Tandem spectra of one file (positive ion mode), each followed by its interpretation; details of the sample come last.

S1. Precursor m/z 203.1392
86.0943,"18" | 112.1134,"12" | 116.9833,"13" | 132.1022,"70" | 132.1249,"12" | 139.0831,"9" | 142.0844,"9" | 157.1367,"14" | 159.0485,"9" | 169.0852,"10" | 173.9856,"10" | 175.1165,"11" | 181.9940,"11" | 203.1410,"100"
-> Fragments with one fitting formula: 132.1022 C6H14NO2+. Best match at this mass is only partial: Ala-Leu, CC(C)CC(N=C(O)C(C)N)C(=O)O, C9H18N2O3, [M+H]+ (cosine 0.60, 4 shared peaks). Eluted at 0.6 min.

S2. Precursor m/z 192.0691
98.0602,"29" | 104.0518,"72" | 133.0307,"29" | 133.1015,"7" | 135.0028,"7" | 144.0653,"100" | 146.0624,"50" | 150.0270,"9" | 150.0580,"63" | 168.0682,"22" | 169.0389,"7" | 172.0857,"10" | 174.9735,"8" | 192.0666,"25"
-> [M+H]+ of C7H13NO3S, probably N-acetyl-dl-methionine, CSCCC(NC(C)=O)C(=O)O. Eluted at 1.0 min.
Candidates for C7H13NO3S [M+H]+, with the chance of each: N-acetyl-dl-methionine, CSCCC(NC(C)=O)C(=O)O (89%); not listed (11%)
Peaks: 192.0666 C7H14NO3S+ (precursor); 150.0580 C5H12NO2S+ (loss of C2H2O); 146.0624 C6H12NOS+ (loss of CH2O2); 144.0653 C6H10NO3+ (loss of CH4S); 133.0307 C5H9O2S+ (piece *C(CCSC)C(=O)O); 104.0518 C4H10NS+ (loss of C3H4O3); 98.0602 C5H8NO+ (loss of C2H6O2S)

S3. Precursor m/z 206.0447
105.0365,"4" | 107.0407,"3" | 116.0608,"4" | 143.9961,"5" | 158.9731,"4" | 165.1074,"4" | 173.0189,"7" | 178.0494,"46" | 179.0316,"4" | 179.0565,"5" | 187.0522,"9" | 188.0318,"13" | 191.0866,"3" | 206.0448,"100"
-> Likely formula C10H7NO4 ([M+H]+, ion C10H8NO4+). Eluted at 1.1 min.
Candidates for C10H7NO4 [M+H]+, with the chance of each: 8-hydroxy-2-methyl-1H-quinoline-4,5,6-trione, Cc1cc(=O)c2c([nH]1)C(O)=CC(=O)C2=O (8%); xanthurenic acid, O=C(O)c1cc(O)c2cccc(O)c2n1 (5%); not listed (87%)
Peaks: 206.0448 C10H8NO4+ (precursor); 178.0494 C9H8NO3+ (loss of CO)

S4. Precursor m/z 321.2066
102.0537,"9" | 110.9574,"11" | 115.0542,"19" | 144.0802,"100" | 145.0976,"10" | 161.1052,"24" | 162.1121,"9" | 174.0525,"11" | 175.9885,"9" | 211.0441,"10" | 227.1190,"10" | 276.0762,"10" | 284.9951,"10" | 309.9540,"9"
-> Likely formula C10H12N2 ([2M+H]+, ion C20H25N4+). Another ion of the same compound would help confirm this. Eluted at 1.2 min.
Peaks: 144.0802 C10H10N+ (loss of C10H15N3); 115.0542 C9H7+

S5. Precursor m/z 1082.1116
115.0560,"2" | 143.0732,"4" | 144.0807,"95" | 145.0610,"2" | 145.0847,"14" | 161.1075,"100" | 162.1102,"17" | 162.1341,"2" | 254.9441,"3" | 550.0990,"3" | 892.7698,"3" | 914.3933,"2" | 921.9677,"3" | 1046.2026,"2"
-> Fragments with one fitting formula: 161.1075 C10H13N2+, 144.0807 C10H10N+. Eluted at 1.2 min.

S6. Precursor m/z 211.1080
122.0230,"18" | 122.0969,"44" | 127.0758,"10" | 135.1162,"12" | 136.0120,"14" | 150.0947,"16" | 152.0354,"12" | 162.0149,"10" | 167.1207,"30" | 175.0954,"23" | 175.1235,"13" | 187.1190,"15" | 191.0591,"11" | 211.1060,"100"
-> Ion formula C10H15N2O3+; adduct and structure open. This scan alone may not settle the call. Eluted at 1.2 min.

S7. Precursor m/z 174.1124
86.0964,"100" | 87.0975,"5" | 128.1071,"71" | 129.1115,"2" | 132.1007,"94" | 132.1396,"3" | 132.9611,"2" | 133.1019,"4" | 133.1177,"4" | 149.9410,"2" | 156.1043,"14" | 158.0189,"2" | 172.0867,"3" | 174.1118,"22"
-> Likely formula C8H15NO3 ([M+H]+, ion C8H16NO3+). This scan alone may not settle the call. Eluted at 2.3 min.
Candidates for C8H15NO3 [M+H]+, with the chance of each: N-acetyl-l-leucine, CC(=O)NC(CC(C)C)C(=O)O (19%); N-Acetyl-allo-isoleucine, CCC(C)C(NC(C)=O)C(=O)O (4%); not listed (77%)
Peaks: 174.1118 C8H16NO3+ (precursor); 132.1007 C6H14NO2+ (loss of C2H2O); 128.1071 C7H14NO+ (loss of CH2O2); 86.0964 C5H12N+ (loss of C3H4O3)

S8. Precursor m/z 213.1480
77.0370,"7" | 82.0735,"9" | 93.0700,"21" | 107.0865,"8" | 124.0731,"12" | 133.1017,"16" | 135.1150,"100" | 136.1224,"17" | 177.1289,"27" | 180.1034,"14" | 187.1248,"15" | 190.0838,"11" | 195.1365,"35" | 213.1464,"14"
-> Ion formula C12H21O3+; adduct and structure open. This scan alone may not settle the call. Much of the strong signal is not assigned to this ion. Eluted at 2.5 min.

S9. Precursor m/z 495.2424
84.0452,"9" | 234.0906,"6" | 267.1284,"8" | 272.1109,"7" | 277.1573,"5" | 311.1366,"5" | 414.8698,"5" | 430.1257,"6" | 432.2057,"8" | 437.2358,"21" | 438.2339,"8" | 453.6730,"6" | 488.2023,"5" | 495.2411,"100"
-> Not annotated. Eluted at 2.5 min.

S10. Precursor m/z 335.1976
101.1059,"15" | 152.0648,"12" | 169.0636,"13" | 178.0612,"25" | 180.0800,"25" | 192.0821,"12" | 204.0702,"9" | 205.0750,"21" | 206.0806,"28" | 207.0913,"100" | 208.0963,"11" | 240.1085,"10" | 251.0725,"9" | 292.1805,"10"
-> Likely formula C19H22N6 ([M+H]+, ion C19H23N6+). Eluted at 2.7 min.
Candidates for C19H22N6 [M+H]+, with the chance of each: CCCCC(N)=NCc1ccc(-c2ccccc2-c2nn[nH]n2)cc1 (16%); CN1CCN(Cc2ccc(-c3ccccc3-c3nn[nH]n3)cc2)CC1 (14%); not listed (70%)
Peaks: 207.0913 C14H11N2+ (loss of C5H12N4); 205.0750 C14H9N2+ (loss of C5H14N4); 180.0800 C13H10N+ (loss of C6H13N5); 169.0636 C10H7N3+•

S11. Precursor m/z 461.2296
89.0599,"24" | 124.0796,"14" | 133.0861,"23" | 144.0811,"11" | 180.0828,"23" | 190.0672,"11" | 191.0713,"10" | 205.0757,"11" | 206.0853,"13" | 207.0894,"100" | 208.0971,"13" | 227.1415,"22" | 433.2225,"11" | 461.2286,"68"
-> Likely formula C25H28N6O3 ([M+H]+, ion C25H29N6O3+). This scan alone may not settle the call. Eluted at 2.7 min.
Candidates for C25H28N6O3 [M+H]+, with the chance of each: CC(O)CCC1=NC2(CCC(O)C2)C(=O)N1Cc1ccc(-c2ccccc2-c2nn[nH]n2)cc1 (18%); not listed (82%)
Peaks: 461.2286 C25H29N6O3+ (precursor); 227.1415 C14H17N3+•; 208.0971 C11H14NO3+; 207.0894 C11H13NO3+•; 205.0757 C14H9N2+; 144.0811 C10H10N+

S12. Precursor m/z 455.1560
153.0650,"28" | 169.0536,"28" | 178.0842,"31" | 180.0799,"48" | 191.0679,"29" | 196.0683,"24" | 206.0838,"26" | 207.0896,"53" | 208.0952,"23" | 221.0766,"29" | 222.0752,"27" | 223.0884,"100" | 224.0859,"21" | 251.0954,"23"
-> No confident match or formula. Eluted at 2.8 min.

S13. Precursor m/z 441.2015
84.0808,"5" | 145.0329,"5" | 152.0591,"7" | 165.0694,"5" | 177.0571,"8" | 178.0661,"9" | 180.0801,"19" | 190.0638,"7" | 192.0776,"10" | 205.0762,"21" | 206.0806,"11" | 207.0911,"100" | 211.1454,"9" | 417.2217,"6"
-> [M+H]+ of C24H28N2O6, probably Diferuloyl putrescine, COc1cc(C=CC(=O)NCCCCNC(=O)C=Cc2ccc(O)c(OC)c2)ccc1O. This scan alone may not settle the call. Eluted at 2.9 min.
Candidates for C24H28N2O6 [M+H]+, with the chance of each: Diferuloyl putrescine, COc1cc(C=CC(=O)NCCCCNC(=O)C=Cc2ccc(O)c(OC)c2)ccc1O (71%); not listed (29%)
Peaks: 207.0911 C14H11N2+; 206.0806 C11H12NO3+ (piece *CNC(=O)C=Cc1ccc(O)c(OC)c1); 205.0762 C14H9N2+; 190.0638 C14H8N+; 180.0801 C13H10N+; 165.0694 C13H9+; 84.0808 C5H10N+

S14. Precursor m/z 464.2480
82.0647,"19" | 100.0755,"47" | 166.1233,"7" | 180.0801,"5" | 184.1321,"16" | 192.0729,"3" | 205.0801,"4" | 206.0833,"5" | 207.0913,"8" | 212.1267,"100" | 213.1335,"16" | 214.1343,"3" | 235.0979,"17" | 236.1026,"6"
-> Tentative composition C25H31N6O3+. The selected precursor is its M+1 isotope peak. Eluted at 2.9 min.

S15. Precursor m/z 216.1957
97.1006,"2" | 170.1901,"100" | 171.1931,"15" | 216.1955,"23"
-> Likely formula C12H25NO2 ([M+H]+, ion C12H26NO2+). Eluted at 3.1 min.
Peaks: 216.1955 C12H26NO2+ (precursor); 170.1901 C11H24N+ (loss of CH2O2)

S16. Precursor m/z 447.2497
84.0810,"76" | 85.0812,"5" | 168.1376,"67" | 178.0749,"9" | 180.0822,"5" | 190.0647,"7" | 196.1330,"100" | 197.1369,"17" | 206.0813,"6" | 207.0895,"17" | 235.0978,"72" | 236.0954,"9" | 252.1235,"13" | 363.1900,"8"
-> [M+H]+ of C25H30N6O2, probably CCCCC(=O)NC1(C(=O)NCc2ccc(-c3ccccc3-c3nn[nH]n3)cc2)CCCC1. Class: Benzene and substituted derivatives. Eluted at 3.3 min.
Candidates for C25H30N6O2 [M+H]+, with the chance of each: CCCCC(=O)NC1(C(=O)NCc2ccc(-c3ccccc3-c3nn[nH]n3)cc2)CCCC1 (74%); not listed (26%)
Peaks: 252.1235 C14H14N5+ (piece *NCc1ccc(-c2ccccc2-c2nn[nH]n2)cc1); 235.0978 C14H11N4+ (piece *Cc1ccc(-c2ccccc2-c2nn[nH]n2)cc1); 196.1330 C11H18NO2+ (piece *C(=O)C1(NC(=O)CCCC)CCCC1); 190.0647 C14H8N+; 168.1376 C10H18NO+ (piece *C1(NC(=O)CCCC)CCCC1); 84.0810 C5H10N+

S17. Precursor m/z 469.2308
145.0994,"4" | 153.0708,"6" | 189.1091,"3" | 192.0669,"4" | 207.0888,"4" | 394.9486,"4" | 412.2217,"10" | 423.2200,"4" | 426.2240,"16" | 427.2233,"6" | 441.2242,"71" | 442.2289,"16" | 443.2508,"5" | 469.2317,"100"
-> Tentative composition C25H30N6NaO2+. Another ion of the same compound would help confirm this. Eluted at 3.3 min.

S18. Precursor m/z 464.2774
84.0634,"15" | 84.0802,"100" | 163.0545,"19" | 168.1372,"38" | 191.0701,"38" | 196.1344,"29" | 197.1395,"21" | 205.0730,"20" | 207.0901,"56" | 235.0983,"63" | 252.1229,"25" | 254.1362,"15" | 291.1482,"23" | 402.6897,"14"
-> Tentative composition C25H34N7O2+. Eluted at 3.3 min.
Candidates for C25H30N6O2 [M+NH4]+, with the chance of each: CCCCC(=O)NC1(C(=O)NCc2ccc(-c3ccccc3-c3nn[nH]n3)cc2)CCCC1 (30%); not listed (70%)
Peaks: 291.1482 C19H19N2O+ (loss of C6H15N5O); 254.1362 C9H16N7O2+; 252.1229 C14H14N5+; 197.1395 C9H17N4O+; 168.1372 C10H18NO+; 163.0545 C13H7+; 84.0802 C5H10N+

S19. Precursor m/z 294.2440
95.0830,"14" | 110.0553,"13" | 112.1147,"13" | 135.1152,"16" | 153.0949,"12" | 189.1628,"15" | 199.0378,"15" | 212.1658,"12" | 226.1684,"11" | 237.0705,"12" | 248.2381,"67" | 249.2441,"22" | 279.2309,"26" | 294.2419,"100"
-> Tentative composition C18H32NO2+. Possibly formed in the source. Eluted at 3.7 min.

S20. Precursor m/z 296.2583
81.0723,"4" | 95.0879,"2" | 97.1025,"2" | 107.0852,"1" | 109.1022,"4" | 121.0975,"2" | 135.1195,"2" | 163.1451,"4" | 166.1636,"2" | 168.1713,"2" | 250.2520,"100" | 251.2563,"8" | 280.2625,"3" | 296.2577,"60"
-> Ion formula C18H34NO2+; adduct and structure open. This scan alone may not settle the call. Eluted at 4.0 min.
Peaks: 296.2577 C18H34NO2+ (precursor); 250.2520 C17H32N+ (loss of CH2O2)

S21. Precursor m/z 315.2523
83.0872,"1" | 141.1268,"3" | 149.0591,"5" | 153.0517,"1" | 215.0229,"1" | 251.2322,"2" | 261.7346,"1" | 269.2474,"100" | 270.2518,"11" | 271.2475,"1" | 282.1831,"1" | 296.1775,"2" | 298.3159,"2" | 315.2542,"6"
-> Likely formula C18H34O4 ([M+H]+, ion C18H35O4+). This scan alone may not settle the call. Eluted at 4.9 min.
Candidates for C18H34O4 [M+H]+, with the chance of each: Octadecanedioic acid, O=C(O)CCCCCCCCCCCCCCCCC(=O)O (19%); not listed (81%)
Peaks: 315.2542 C18H35O4+ (precursor); 269.2474 C17H33O2+ (loss of CH2O2)

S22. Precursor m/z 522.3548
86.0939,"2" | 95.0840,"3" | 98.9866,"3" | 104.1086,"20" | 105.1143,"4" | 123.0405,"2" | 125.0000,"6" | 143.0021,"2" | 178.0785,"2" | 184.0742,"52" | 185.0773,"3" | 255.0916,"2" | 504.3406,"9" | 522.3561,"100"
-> Ion formula C26H53NO7P+; adduct and structure open. This scan alone may not settle the call. Eluted at 5.0 min.

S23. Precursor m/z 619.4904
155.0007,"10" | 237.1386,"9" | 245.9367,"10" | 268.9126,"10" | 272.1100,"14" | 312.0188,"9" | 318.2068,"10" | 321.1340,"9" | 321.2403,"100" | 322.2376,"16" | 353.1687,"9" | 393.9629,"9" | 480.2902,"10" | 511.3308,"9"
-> Ion formula C36H68NaO6+; adduct and structure open. This scan alone may not settle the call. Eluted at 5.0 min.

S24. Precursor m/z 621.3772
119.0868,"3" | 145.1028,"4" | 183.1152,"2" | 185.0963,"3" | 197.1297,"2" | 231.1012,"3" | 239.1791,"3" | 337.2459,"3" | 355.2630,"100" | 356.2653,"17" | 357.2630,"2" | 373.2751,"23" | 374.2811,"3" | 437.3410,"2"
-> Tentative composition C38H53O7+. Eluted at 5.8 min.
Candidates for C38H52O7 [M+H]+, with the chance of each: COc1ccc2cc(C(C)C(=O)OC3CCC4(C)C(C3)CC(O)C3C4CC(O)C4(C)C(C(C)CCC(=O)O)CCC34)ccc2c1 (in silico) (13%); not listed (87%)
Peaks: 355.2630 C24H35O2+

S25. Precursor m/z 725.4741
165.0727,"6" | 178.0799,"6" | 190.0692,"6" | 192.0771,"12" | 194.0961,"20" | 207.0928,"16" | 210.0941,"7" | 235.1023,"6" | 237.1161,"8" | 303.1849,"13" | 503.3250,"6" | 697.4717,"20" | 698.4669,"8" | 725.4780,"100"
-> Not annotated. Eluted at 6.0 min.

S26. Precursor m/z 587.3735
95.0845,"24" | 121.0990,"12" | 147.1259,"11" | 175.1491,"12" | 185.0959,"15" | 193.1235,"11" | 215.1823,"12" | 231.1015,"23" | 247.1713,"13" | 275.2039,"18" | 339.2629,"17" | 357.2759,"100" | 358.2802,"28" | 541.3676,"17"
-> Tentative composition C38H51O5+. Another ion of the same compound would help confirm this. Eluted at 6.7 min.

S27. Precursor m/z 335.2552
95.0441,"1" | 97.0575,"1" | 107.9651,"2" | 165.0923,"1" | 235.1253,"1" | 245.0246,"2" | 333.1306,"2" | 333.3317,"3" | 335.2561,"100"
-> Ion formula C19H36NaO3+; adduct and structure open. Another ion of the same compound would help confirm this. Eluted at 6.7 min.

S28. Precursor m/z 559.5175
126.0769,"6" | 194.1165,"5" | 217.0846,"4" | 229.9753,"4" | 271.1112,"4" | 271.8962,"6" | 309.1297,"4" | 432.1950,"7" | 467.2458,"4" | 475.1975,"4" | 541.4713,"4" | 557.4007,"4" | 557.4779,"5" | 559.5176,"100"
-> Tentative composition C34H68N2NaO2+. Another ion of the same compound would help confirm this. Eluted at 7.6 min.

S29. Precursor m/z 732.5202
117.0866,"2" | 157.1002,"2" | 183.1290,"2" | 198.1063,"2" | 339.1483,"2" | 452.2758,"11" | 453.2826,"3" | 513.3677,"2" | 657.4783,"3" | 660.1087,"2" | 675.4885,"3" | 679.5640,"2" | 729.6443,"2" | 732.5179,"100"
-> Ion formula C44H71NNaO6+; adduct and structure open. Another ion of the same compound would help confirm this. Eluted at 8.4 min.

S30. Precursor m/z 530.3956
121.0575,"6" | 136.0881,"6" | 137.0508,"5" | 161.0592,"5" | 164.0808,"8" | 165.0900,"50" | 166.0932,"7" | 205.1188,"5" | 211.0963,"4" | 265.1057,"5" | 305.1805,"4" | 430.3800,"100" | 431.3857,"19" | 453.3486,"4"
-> Tentative composition C34H53NNaO2+. Another ion of the same compound would help confirm this. Eluted at 8.8 min.
Peaks: 430.3800 C29H50O2+•; 205.1188 C11H18NaO2+; 165.0900 C10H13O2+; 161.0592 C10H9O2+

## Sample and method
Organism or sample type: Homo sapiens
Instrument: maXis
Clinical group: healthy
Material: feces
Extract: methanol-water (1:1)
Method: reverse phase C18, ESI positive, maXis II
Title: twin study
Keywords: fecal, NAFLD, twins
Repository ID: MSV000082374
